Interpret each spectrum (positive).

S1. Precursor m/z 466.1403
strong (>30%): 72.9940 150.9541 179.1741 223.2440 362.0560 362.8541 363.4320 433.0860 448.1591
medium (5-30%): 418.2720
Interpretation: Unassigned. Elutes at 247 s.

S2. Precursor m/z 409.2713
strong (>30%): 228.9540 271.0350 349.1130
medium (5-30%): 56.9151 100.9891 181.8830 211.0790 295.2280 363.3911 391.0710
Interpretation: Best ion formula, uncertain: C22H42KO4+. Another ion of the same compound would help confirm this. Much of the strong signal is not assigned to this ion. Elutes at 247 s.

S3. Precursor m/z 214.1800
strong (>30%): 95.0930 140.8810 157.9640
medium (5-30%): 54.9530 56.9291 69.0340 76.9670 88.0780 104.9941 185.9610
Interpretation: Best ion formula, uncertain: C12H24NO2+. Elutes at 247 s.

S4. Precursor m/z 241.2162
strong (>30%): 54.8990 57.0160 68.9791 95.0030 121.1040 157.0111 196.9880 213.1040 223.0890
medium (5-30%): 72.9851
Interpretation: Best ion formula, uncertain: C15H29O2+. Much of the strong signal is not assigned to this ion. Elutes at 247 s.

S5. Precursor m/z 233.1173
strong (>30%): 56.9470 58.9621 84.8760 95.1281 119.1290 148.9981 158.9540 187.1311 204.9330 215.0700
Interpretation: Best ion formula, uncertain: C14H17O3+. Another ion of the same compound would help confirm this. Much of the strong signal is not assigned to this ion. Elutes at 248 s.

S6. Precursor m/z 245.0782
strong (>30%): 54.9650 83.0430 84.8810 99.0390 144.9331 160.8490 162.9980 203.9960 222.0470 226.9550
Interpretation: Best ion formula, uncertain: C12H14NaO4+. Much of the strong signal is not assigned to this ion. Elutes at 248 s.

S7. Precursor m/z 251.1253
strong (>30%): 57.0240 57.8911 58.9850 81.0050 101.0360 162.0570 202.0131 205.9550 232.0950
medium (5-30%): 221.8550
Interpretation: Best ion formula, uncertain: C12H20NaO4+. Another ion of the same compound would help confirm this. Much of the strong signal is not assigned to this ion. Elutes at 249 s.

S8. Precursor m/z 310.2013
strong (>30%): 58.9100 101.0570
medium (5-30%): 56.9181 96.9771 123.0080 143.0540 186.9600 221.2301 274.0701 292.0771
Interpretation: Best ion formula, uncertain: C17H28NO4+. Much of the strong signal is not assigned to this ion. Elutes at 249 s.

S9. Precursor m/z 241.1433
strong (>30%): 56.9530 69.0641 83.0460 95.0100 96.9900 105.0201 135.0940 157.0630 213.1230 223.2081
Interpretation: Unknown. Elutes at 249 s.

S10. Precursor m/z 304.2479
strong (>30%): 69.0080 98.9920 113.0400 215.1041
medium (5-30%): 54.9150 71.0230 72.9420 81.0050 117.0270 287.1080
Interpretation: Unassigned. Elutes at 250 s.

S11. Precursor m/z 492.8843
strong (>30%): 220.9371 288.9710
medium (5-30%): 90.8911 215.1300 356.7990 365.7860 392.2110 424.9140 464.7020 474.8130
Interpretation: Likely inorganic or metal-containing ion. Confidence 0.65. Elutes at 250 s.

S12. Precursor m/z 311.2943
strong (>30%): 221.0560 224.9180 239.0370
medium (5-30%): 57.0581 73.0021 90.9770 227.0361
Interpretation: Best ion formula, uncertain: C20H39O2+. Much of the strong signal is not assigned to this ion. Elutes at 250 s.

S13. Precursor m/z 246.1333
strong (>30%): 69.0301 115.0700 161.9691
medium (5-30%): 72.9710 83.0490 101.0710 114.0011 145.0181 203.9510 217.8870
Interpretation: Unassigned. Elutes at 250 s.

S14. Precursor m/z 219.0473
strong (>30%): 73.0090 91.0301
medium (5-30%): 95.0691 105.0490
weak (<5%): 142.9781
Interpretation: Best ion formula, uncertain: C12H11O2S+. Another ion of the same compound would help confirm this. Much of the strong signal is not assigned to this ion. Elutes at 250 s.

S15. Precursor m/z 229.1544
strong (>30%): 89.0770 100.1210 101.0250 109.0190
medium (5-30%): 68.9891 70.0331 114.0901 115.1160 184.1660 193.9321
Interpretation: Best ion formula, uncertain: C11H21N2O3+. A better scan would help confirm this. Much of the strong signal is not assigned to this ion. Elutes at 250 s.

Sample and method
Sample origin: Homo sapiens
Instrument: Orbitrap Eclipse
Sample: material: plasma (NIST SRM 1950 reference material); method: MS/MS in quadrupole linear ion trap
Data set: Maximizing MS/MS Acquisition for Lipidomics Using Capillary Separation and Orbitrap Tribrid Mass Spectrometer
Tags: lipidomics, nanoLC, tribrid instrument
